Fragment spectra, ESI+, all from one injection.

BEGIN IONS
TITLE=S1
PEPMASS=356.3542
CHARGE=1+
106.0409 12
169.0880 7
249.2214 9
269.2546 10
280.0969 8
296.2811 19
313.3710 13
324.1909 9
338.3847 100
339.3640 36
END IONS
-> Ion formula C22H46NO2+; adduct and structure open. Some main peaks are unassigned, so the spectrum may be mixed. Observed at 22.2 min.

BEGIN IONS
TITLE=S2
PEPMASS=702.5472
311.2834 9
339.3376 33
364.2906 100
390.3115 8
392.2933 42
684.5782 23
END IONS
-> Ion formula C39H77NO7P+; adduct and structure open. This scan alone may not settle the call. Estimated probability 0.95. Observed at 22.2 min.
Annotated peaks: 392.2933 C24H40O4+•

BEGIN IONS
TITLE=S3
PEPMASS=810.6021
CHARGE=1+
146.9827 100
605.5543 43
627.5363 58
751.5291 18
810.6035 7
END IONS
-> Ion formula C44H86NNaO8P+; adduct and structure open. This scan alone may not settle the call. Estimated probability 0.92. Observed at 22.2 min.
Annotated peaks: 146.9827 C2H5NaO4P+; 605.5543 C39H73O4+; 751.5291 C41H77NaO8P+ loss of C3H9N; 810.6035 precursor

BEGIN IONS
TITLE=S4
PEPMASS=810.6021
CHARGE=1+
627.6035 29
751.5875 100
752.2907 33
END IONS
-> Ion formula C44H86NNaO8P+; adduct and structure open. This scan alone may not settle the call. Estimated probability 0.92. Observed at 22.2 min.

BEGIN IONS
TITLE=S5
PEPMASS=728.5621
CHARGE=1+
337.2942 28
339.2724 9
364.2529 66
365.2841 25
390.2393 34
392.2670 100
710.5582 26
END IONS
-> Tentative composition C41H79NO7P+. This scan alone may not settle the call. Observed at 22.3 min.

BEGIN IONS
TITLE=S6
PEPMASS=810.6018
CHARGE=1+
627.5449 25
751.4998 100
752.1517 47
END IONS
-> Tentative composition C44H86NNaO8P+. This scan alone may not settle the call. Some main peaks are unassigned, so the spectrum may be mixed. Observed at 22.4 min.

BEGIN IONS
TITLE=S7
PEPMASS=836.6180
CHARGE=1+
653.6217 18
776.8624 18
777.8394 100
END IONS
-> Tentative composition C46H88NNaO8P+. This scan alone may not settle the call. Some main peaks are unassigned, so the spectrum may be mixed. Observed at 22.4 min.

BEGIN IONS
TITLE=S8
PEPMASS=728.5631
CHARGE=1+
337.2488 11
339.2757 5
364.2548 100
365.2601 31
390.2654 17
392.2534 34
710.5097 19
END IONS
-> Tentative composition C41H79NO7P+. Estimated probability 0.67. Observed at 22.4 min.
Annotated peaks: 390.2654 C23H36NO4+

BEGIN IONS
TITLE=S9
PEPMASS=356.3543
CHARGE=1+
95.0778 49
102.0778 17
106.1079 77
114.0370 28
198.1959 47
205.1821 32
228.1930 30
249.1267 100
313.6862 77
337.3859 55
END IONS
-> Ion formula C22H46NO2+; adduct and structure open. Observed at 22.5 min.

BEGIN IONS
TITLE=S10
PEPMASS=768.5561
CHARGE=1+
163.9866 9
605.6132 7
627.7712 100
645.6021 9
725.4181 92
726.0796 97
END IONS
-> Tentative composition C41H80NNaO8P+. Some main peaks are unassigned, so the spectrum may be mixed. Observed at 22.5 min.

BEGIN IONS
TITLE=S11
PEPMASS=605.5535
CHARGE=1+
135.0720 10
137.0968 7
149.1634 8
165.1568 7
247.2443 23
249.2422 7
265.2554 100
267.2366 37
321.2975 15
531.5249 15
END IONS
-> Tentative composition C39H73O4+. Some main peaks are unassigned, so the spectrum may be mixed. Observed at 22.5 min.

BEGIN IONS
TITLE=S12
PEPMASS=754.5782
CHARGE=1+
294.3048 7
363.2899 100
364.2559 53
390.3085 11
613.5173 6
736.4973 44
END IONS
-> Ion formula C43H81NO7P+; adduct and structure open. Observed at 22.6 min.

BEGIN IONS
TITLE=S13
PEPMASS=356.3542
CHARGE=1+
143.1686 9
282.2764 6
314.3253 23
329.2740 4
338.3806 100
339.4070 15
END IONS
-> Ion formula C22H46NO2+; adduct and structure open. Some main peaks are unassigned, so the spectrum may be mixed. Observed at 22.7 min.

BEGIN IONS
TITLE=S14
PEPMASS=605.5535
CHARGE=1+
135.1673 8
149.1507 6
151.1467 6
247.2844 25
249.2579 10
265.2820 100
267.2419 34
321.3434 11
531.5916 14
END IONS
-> Tentative composition C39H73O4+. Some main peaks are unassigned, so the spectrum may be mixed. Observed at 22.7 min.

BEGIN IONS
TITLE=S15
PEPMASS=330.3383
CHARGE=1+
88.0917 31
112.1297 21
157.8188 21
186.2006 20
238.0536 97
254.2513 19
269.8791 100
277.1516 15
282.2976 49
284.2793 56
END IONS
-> Tentative composition C20H44NO2+. Some main peaks are unassigned, so the spectrum may be mixed. Observed at 22.7 min.

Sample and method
Organism or sample type: Homo sapiens
MS platform: LTQ Orbitrap Velos
Study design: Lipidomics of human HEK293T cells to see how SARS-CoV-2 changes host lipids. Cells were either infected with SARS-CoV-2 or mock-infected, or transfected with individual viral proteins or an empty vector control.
Time: 48 h
Treatment: empty vector control (PLVX)
Strain: HEK293T
Material: cells
Title: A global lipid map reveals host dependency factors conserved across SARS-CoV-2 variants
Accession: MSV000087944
